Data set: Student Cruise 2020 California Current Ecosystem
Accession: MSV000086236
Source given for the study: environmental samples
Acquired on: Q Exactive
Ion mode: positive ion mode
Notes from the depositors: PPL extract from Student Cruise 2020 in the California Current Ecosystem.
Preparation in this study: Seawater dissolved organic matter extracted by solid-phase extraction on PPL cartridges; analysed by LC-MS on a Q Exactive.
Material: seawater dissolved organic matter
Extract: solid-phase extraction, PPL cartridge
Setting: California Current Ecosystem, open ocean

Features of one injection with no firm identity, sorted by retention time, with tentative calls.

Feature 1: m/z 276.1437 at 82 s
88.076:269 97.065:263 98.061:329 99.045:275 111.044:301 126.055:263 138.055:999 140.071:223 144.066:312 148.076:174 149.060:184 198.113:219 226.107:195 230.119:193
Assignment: Ion formula probably C12H22NO6+. (p = 0.81).
Peak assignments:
  226.107 = C11H16NO4+ loss of CH6O2
  198.113 = C10H16NO3+ loss of C2H6O3
  149.060 = C9H9O2+
  148.076 = C9H10NO+
  144.066 = C6H10NO3+
  140.071 = C7H10NO2+
  138.055 = C7H8NO2+
  126.055 = C6H8NO2+
  111.044 = C6H7O2+
  99.045 = C5H7O2+
  98.061 = C5H8NO+
  97.065 = C6H9O+
  88.076 = C4H10NO+
Ranked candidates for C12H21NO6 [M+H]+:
  CC(=O)NC1C(OC2CCC2)OC(CO)C(O)C1O, p=0.18
  COC1OC2COC(C)(C)OC2C(O)C1NC(C)=O, p=0.10
  COC1OC(CO)C2OC(C)(C)OC2C1NC(C)=O, p=0.08
  something else, p=0.64

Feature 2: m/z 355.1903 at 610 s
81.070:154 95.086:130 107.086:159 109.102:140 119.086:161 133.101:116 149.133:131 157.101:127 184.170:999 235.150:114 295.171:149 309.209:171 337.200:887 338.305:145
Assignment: Ion formula probably C22H27O4+.

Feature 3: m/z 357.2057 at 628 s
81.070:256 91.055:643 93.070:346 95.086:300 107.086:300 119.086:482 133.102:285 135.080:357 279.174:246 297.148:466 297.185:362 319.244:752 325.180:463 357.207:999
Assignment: The ion is C22H29O4+. (p = 1.00).
Peak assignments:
  357.207 = precursor
  325.180 = C21H25O3+ loss of CH4O
  297.185 = C20H25O2+ loss of C2H4O2
  297.148 = C19H21O3+ loss of C3H8O
  279.174 = C20H23O+ loss of C2H6O3
  135.080 = C9H11O+
  133.102 = C10H13+
  119.086 = C9H11+
  107.086 = C8H11+
  95.086 = C7H11+
  93.070 = C7H9+
  91.055 = C7H7+
  81.070 = C6H9+

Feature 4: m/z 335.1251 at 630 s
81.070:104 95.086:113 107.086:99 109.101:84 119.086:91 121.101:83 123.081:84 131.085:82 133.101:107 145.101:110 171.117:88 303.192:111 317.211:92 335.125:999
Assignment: [M+Na]+ of C19H20O4; a weak lead is Benzyl butyl phthalate, CCCCOC(=O)c1ccccc1C(=O)OCc1ccccc1 or something close to it. Another ion of the same compound would help confirm this. (p = 0.58).
Peak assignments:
  335.125 = precursor
  171.117 = C13H15+
  145.101 = C11H13+
  133.101 = C10H13+
  131.085 = C10H11+
  123.081 = C8H11O+
  121.101 = C9H13+
  119.086 = C9H11+
  109.101 = C8H13+
  107.086 = C8H11+
  95.086 = C7H11+
  81.070 = C6H9+

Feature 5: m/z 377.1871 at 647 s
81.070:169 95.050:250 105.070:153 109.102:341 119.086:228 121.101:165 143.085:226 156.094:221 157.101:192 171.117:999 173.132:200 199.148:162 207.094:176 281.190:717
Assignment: Fragments with one fitting formula: 173.132 C13H17+, 171.117 C13H15+, 157.101 C12H13+, 143.085 C11H11+, 121.101 C9H13+, 119.086 C9H11+, 109.102 C8H13+, 105.070 C8H9+, 95.050 C6H7O+, 81.070 C6H9+. Formula candidates: C21H30O4P+ (score 0.30, explains 96%); C23H25N2O3+ (score 0.08, explains 91%). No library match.

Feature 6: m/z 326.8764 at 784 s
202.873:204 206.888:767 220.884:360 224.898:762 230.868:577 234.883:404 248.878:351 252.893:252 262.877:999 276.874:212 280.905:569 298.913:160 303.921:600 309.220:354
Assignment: Likely inorganic or metal-containing ion. (p = 0.80)
